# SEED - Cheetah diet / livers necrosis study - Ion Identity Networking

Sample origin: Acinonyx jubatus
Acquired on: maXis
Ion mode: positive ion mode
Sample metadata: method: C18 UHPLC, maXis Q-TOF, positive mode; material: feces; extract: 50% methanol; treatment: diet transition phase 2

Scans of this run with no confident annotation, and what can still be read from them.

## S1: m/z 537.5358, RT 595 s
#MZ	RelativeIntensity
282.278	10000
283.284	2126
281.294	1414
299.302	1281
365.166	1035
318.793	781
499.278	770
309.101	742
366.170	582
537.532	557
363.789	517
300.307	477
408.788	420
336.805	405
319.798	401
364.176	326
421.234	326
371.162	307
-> [M+H]+ of C34H68N2O2; a weak lead is N-[2-(hexadecanoylamino)ethyl]hexadecanamide, CCCCCCCCCCCCCCCC(=O)NCCNC(=O)CCCCCCCCCCCCCCC or something close to it. Likely class: Fatty Acyls. This scan alone may not settle the call. Estimated probability 0.68.
Candidates for C34H68N2O2 [M+H]+, with the chance of each: N-[2-(hexadecanoylamino)ethyl]hexadecanamide, CCCCCCCCCCCCCCCC(=O)NCCNC(=O)CCCCCCCCCCCCCCC (0.68) | other (0.32)
Fragment ions: 537.532 C34H69N2O2+ precursor | 282.278 C18H36NO+ | 281.294 C18H37N2+

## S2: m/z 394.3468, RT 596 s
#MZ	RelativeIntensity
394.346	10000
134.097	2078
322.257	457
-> Ion formula C28H44N+; adduct and structure open. This scan alone may not settle the call.

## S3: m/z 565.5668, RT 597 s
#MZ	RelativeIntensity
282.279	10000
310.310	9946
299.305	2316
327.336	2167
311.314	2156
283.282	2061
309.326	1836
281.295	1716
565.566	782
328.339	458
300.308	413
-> Likely N-[2-(hexadecanoylamino)ethyl]octadecanamide, CCCCCCCCCCCCCCCCCC(=O)NCCNC(=O)CCCCCCCCCCCCCCC or a close isomer (C36H72N2O2, [M+H]+). Likely class: Fatty Acyls. Estimated probability 0.73.
Candidates for C36H72N2O2 [M+H]+, with the chance of each: N-[2-(hexadecanoylamino)ethyl]octadecanamide, CCCCCCCCCCCCCCCCCC(=O)NCCNC(=O)CCCCCCCCCCCCCCC (0.73) | other (0.27)
Fragment ions: 565.566 C36H73N2O2+ precursor | 327.336 C20H43N2O+ | 310.310 C20H40NO+ | 309.326 C20H41N2+ | 299.305 C18H39N2O+ | 282.279 C18H36NO+ | 281.295 C18H37N2+

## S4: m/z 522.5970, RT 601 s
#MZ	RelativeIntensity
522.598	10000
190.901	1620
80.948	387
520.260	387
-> Ion formula probably C36H76N+. This scan alone may not settle the call.

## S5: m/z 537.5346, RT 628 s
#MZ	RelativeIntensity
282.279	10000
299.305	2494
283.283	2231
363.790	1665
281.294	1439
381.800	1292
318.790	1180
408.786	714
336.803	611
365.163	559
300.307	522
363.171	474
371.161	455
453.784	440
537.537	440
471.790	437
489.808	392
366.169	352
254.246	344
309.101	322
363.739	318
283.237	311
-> [M+H]+ of C34H68N2O2; a weak lead is N-[2-(hexadecanoylamino)ethyl]hexadecanamide, CCCCCCCCCCCCCCCC(=O)NCCNC(=O)CCCCCCCCCCCCCCC or something close to it. Estimated probability 0.65.
Candidates for C34H68N2O2 [M+H]+, with the chance of each: N-[2-(hexadecanoylamino)ethyl]hexadecanamide, CCCCCCCCCCCCCCCC(=O)NCCNC(=O)CCCCCCCCCCCCCCC (0.65) | other (0.35)
Fragment ions: 537.537 C34H69N2O2+ precursor | 299.305 C18H39N2O+ | 282.279 C18H36NO+ | 281.294 C18H37N2+

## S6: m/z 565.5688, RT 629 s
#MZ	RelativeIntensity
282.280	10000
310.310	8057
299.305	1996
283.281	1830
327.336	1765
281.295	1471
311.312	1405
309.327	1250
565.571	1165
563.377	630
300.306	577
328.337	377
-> Likely N-[2-(hexadecanoylamino)ethyl]octadecanamide, CCCCCCCCCCCCCCCCCC(=O)NCCNC(=O)CCCCCCCCCCCCCCC or a close isomer (C36H72N2O2, [M+H]+). Likely class: Fatty Acyls. Estimated probability 0.73.
Candidates for C36H72N2O2 [M+H]+, with the chance of each: N-[2-(hexadecanoylamino)ethyl]octadecanamide, CCCCCCCCCCCCCCCCCC(=O)NCCNC(=O)CCCCCCCCCCCCCCC (0.73) | other (0.27)
Fragment ions: 565.571 C36H73N2O2+ precursor | 327.336 C20H43N2O+ | 310.310 C20H40NO+ | 309.327 C20H41N2+ | 299.305 C18H39N2O+ | 282.280 C18H36NO+ | 281.295 C18H37N2+

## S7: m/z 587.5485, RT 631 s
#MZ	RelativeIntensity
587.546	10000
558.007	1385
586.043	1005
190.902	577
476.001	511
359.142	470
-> Ion formula C36H72N2NaO2+; adduct and structure open. This ion alone may not settle the call.

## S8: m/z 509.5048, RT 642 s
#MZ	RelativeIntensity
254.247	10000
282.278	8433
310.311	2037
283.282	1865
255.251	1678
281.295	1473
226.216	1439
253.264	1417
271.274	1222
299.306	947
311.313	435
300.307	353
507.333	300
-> [M+H]+ of C32H64N2O2; a weak lead is N-[2-(tetradecanoylamino)ethyl]hexadecanamide, CCCCCCCCCCCCCCCC(=O)NCCNC(=O)CCCCCCCCCCCCC or something close to it. Likely class: Fatty Acyls. Estimated probability 0.50.
Candidates for C32H64N2O2 [M+H]+, with the chance of each: N-[2-(tetradecanoylamino)ethyl]hexadecanamide, CCCCCCCCCCCCCCCC(=O)NCCNC(=O)CCCCCCCCCCCCC (0.50) | other (0.50)
Fragment ions: 310.311 C20H40NO+ | 299.306 C18H39N2O+ | 282.278 C18H36NO+ | 281.295 C18H37N2+ | 271.274 C16H35N2O+ | 254.247 C16H32NO+ | 253.264 C16H33N2+ | 226.216 C14H28NO+

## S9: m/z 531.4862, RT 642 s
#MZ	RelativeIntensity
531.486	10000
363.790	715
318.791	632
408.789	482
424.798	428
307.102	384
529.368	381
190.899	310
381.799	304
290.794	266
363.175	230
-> Ion formula C32H64N2NaO2+; adduct and structure open. This ion alone may not settle the call.

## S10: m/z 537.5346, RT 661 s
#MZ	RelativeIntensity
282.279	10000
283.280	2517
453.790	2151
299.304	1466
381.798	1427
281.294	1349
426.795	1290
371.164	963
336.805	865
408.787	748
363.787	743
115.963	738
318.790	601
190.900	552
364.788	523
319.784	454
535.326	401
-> [M+H]+ of C34H68N2O2; a weak lead is N-[2-(hexadecanoylamino)ethyl]hexadecanamide, CCCCCCCCCCCCCCCC(=O)NCCNC(=O)CCCCCCCCCCCCCCC or something close to it. Likely class: Fatty Acyls. Estimated probability 0.64.
Candidates for C34H68N2O2 [M+H]+, with the chance of each: N-[2-(hexadecanoylamino)ethyl]hexadecanamide, CCCCCCCCCCCCCCCC(=O)NCCNC(=O)CCCCCCCCCCCCCCC (0.64) | other (0.36)
Fragment ions: 299.304 C18H39N2O+ | 282.279 C18H36NO+ | 281.294 C18H37N2+

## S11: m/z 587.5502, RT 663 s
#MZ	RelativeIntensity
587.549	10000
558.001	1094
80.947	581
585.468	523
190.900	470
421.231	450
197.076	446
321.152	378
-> Reads as inorganic or metal-containing ion. This scan alone may not settle the call. Estimated probability 0.77.

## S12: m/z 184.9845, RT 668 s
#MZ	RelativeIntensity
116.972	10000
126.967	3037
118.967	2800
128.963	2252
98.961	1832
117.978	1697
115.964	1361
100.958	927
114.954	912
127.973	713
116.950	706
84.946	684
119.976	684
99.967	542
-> Reads as inorganic or metal-containing ion. Estimated probability 0.80.

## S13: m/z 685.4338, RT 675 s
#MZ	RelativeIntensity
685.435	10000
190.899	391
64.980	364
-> Ion formula C42H63NaO4P+; adduct and structure open. This ion alone may not settle the call.

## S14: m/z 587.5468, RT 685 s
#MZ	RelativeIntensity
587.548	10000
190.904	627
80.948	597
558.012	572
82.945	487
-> Reads as inorganic or metal-containing ion. Estimated probability 0.80.

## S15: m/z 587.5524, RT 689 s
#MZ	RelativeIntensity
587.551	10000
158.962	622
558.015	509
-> Reads as inorganic or metal-containing ion. This scan alone may not settle the call. Estimated probability 0.78.
